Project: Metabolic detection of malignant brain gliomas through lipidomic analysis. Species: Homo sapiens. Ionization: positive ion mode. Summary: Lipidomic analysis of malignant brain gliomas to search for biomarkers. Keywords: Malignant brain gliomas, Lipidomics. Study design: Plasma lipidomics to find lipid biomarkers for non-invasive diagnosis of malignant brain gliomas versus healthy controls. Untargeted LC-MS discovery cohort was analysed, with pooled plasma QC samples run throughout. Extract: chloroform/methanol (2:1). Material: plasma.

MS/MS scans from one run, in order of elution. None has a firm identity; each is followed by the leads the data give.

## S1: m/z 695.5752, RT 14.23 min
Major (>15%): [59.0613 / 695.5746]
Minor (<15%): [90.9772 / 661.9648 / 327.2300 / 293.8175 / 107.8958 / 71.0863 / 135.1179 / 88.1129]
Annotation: Best ion formula, uncertain: C47H76NaO2+. A better scan would help confirm this. Some main peaks are unassigned, so the spectrum may be mixed.

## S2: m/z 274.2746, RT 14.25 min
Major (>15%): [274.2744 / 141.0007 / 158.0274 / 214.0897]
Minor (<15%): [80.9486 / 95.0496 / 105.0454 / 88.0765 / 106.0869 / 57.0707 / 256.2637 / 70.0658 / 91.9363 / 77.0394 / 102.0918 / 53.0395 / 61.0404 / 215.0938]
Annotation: The ion is C16H36NO2+. Some main peaks are unassigned, so the spectrum may be mixed.

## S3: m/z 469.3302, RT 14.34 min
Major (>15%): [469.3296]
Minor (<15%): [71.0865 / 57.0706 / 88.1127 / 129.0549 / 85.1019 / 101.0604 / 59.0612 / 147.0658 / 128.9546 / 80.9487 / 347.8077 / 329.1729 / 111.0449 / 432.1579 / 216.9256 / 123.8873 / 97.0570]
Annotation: Best ion formula, uncertain: C28H46NaO4+. Another ion of the same compound would help confirm this.
Annotated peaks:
57.0706 = C4H9+
71.0865 = C5H11+
85.1019 = C6H13+
101.0604 = C5H9O2+
111.0449 = C6H7O2+
129.0549 = C6H9O3+
147.0658 = C6H11O4+
329.1729 = C18H26NaO4+
469.3296 = C28H46NaO4+ precursor
